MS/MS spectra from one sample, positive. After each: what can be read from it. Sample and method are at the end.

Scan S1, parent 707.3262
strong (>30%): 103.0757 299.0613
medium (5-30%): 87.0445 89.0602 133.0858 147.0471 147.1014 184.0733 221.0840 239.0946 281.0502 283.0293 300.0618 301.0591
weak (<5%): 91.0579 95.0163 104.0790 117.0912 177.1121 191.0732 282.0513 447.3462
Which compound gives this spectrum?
By mass alone: 89.0602 C4H9O2+, 87.0445 C4H7O2+. Formula: undetermined. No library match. Observed at 463 s.

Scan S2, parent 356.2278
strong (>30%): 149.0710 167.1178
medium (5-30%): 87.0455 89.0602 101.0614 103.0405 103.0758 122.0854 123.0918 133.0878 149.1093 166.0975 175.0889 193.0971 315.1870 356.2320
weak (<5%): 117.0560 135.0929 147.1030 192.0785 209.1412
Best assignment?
By mass alone: 166.0975 C8H12N3O+, 123.0918 C7H11N2+, 89.0602 C4H9O2+. Formula: undetermined. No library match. Observed at 136 s.

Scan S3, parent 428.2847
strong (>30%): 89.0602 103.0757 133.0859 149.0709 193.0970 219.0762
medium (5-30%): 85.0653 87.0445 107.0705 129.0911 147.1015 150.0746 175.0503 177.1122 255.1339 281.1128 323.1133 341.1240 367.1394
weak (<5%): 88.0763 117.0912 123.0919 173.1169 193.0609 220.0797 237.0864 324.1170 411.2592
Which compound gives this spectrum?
Ion formula probably C19H42NO9+. This scan alone may not settle the call. Some main peaks are unassigned, so the spectrum may be mixed. Observed at 180 s.

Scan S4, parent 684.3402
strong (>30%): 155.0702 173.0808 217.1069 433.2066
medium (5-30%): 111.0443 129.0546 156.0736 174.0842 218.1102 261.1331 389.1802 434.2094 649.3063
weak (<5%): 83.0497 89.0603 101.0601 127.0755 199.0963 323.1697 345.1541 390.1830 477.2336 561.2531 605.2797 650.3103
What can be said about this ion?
Candidate ion formulas, none certain: C37H50NO11+ (score 0.40, explains 93%). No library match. Observed at 251 s.

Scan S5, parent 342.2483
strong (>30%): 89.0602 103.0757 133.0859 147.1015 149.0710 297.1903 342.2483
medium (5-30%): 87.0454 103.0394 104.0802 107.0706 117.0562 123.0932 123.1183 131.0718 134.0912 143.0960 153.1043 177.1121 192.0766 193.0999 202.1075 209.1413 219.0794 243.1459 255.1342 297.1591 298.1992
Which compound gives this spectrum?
Losses from the precursor: C2H7N to 297.1903. By mass alone: 123.1183 C9H15+, 107.0706 C4H11O3+, 103.0394 C4H7O3+, 89.0602 C4H9O2+. Formula: undetermined. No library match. Observed at 135 s.

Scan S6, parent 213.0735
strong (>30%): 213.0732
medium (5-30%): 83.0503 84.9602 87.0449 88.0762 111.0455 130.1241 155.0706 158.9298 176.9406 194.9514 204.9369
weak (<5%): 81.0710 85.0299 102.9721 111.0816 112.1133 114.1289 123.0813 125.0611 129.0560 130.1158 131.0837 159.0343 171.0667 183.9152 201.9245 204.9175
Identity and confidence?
Ion formula probably C8H14NaO5+. This spectrum alone may not be enough to confirm it. Observed at 103 s.

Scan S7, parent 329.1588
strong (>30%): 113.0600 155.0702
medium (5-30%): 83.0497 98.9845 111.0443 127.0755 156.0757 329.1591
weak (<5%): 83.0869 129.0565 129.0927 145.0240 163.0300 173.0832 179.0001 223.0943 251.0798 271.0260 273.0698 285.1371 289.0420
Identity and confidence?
By mass alone: 83.0497 C5H7O+. Candidate ion formulas, none certain: C14H26NaO7+ (score 0.12, explains 62%). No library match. Observed at 309 s.

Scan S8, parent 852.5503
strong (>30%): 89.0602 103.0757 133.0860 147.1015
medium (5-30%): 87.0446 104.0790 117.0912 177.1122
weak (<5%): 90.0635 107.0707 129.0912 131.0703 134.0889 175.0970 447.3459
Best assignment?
By mass alone: 89.0602 C4H9O2+, 87.0446 C4H7O2+. Formula: undetermined. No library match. Observed at 276 s.

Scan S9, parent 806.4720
strong (>30%): 89.0602 [C4H9O2+] 155.0702 173.0808
medium (5-30%): 83.0504 [C5H7O+] 87.0455 109.0662 [C7H9O+] 111.0444 [C6H7O2+] 129.0549 [C6H9O3+] 133.0860 137.0614 156.0737 181.0884 199.0964 [C10H15O4+] 217.1069 [C10H17O5+] 261.1331 [C12H21O6+] 305.1594 [C14H25O7+] 806.4663
weak (<5%): 81.0710 101.0611 [C5H9O2+] 127.0769 174.0867 177.1147 218.1122 287.1534 349.1902 393.2177
Which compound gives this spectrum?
Ion formula probably C36H72NO18+. (p = 0.55). Observed at 233 s.
Candidates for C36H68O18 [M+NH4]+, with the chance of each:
  0.23 CC(C)(C)OC(=O)COCCOCCOCCOCCOCCOCCOCCOCCOCCOCCOCCOCCOC(=O)CCCCC(=O)O
  0.77 none of these

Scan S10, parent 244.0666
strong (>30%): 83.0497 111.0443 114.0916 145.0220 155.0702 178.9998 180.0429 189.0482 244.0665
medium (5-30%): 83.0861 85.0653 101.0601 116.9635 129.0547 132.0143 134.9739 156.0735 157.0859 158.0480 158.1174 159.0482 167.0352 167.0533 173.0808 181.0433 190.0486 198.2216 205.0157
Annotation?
Formula: undetermined. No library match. Observed at 249 s.

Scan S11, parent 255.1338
strong (>30%): 149.0710 [C8H9N2O+] 193.0972 [C10H13N2O2+]
medium (5-30%): 89.0602 [C4H9O2+] 107.0706 [C4H11O3+] 140.0701 150.0746 194.1011
weak (<5%): 100.0772 121.0762 [C7H9N2+] 213.9256
What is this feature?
Tentatively Cc1ccc(NC(=O)OCCOCCO)cc1N or a related isomer (C12H18N2O4, [M+H]+). Likely class: Benzene and substituted derivatives. (p = 0.51). Observed at 99 s.
Candidates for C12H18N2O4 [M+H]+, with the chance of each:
  0.39 Cc1ccc(NC(=O)OCCOCCO)cc1N
  0.21 Cc1ccc(N)cc1NC(=O)OCCOCCO
  0.15 Cc1c(N)cccc1NC(=O)OCCOCCO
  0.25 none of these

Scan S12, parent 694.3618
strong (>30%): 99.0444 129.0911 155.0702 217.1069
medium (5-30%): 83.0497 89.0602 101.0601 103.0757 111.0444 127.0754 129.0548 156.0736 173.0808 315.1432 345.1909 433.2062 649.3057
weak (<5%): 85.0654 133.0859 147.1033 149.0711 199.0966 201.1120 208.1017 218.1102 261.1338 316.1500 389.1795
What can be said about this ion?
By mass alone: 89.0602 C4H9O2+, 83.0497 C5H7O+. Formula: undetermined. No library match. Observed at 362 s.

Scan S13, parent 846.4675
strong (>30%): 86.0969 [C5H12N+] 89.0602 [C4H9O2+] 155.0702 173.0808 217.1103 [C13H15NO2+•]
medium (5-30%): 83.0498 [C5H7O+] 84.0450 [C4H6NO+] 84.0813 [C5H10N+] 111.0443 [C6H7O2+] 120.0809 [C8H10N+] 129.0562 129.1023 133.0860 136.0756 [C8H10NO+] 137.0598 [C8H9O2+] 156.0737 172.1157 199.0994 212.1065 217.1398 261.1331 [C12H21O6+] 389.1803 [C18H29O9+] 433.2070 [C20H33O10+] 477.2326 [C22H37O11+]
weak (<5%): 87.0445 [C4H7O2+] 101.0725 181.0884 305.1588
Annotation?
Ion formula probably C38H72NO19+. (p = 0.53). Observed at 271 s.

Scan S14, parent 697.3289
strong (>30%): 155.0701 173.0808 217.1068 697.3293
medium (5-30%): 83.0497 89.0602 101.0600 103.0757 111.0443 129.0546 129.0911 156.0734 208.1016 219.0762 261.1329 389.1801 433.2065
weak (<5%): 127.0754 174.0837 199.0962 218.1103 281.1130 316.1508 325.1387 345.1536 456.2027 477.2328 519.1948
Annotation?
By mass alone: 89.0602 C4H9O2+, 83.0497 C5H7O+. Formula: undetermined. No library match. Observed at 365 s.

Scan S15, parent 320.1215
strong (>30%): 320.1212 [C13H19N3NaO5+ precursor]
medium (5-30%): 303.0953 [C13H16N2NaO5+]
weak (<5%): 87.0454 [C4H7O2+] 129.0540 188.0792 [C8H11N3NaO+] 214.0586 [C9H9N3NaO2+] 232.0690 [C9H11N3NaO3+] 304.1008
Best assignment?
Ion formula probably C13H19N3NaO5+. (p = 0.62). Observed at 137 s.

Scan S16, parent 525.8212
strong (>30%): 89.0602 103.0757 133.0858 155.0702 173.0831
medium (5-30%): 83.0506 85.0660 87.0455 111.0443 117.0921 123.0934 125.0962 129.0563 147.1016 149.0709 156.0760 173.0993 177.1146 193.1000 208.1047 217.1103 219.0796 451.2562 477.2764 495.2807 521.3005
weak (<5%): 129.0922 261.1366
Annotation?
By mass alone: 117.0921 C6H13O2+, 89.0602 C4H9O2+, 85.0660 C5H9O+. Formula: undetermined. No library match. Observed at 280 s.

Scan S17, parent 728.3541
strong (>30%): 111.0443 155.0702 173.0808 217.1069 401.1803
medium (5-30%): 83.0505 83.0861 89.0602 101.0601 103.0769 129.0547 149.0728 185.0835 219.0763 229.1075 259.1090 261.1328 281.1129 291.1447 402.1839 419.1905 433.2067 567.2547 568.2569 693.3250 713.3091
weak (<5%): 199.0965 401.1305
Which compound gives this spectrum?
By mass alone: 89.0602 C4H9O2+, 83.0861 C6H11+. Formula: undetermined. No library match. Observed at 309 s.

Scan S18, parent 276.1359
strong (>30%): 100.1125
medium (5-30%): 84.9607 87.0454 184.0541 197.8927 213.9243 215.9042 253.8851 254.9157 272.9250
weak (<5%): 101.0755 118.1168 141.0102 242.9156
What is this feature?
By mass alone: 100.1125 C6H14N+, 87.0454 C4H7O2+. Candidate ion formulas, none certain: C12H23NO4P+ (score 0.08, explains 31%). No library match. Observed at 71 s.

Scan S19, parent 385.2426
strong (>30%): 89.0602 [C4H9O2+] 103.0757 [C5H11O2+] 133.0859
medium (5-30%): 87.0444 [C4H7O2+] 104.0790 147.1015 [C7H15O3+] 177.1122 [C8H17O4+] 297.0453
weak (<5%): 90.0634 123.0918 134.0892 148.1047 298.0465 319.1843
Which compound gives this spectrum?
Tentatively COCCOCCOCCOCCOCCOCCOCCOCCO or a related isomer (C17H36O9, [M+H]+). Likely class: Organooxygen compounds. (p = 0.51). Observed at 432 s.
Candidates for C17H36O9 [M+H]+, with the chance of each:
  0.39 COCCOCCOCCOCCOCCOCCOCCOCCO
  0.61 none of these

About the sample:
Organism: Homo sapiens
Acquired on: Q Exactive
Preparation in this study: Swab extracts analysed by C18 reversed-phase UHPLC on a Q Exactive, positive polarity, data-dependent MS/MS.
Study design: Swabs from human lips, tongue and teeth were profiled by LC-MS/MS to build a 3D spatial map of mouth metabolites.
Material: mouth swab
Method: C18 RP-UHPLC, Q Exactive, positive mode
Title: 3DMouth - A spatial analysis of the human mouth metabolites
Keywords: Human, Swab, Mouth, Teeth
Repository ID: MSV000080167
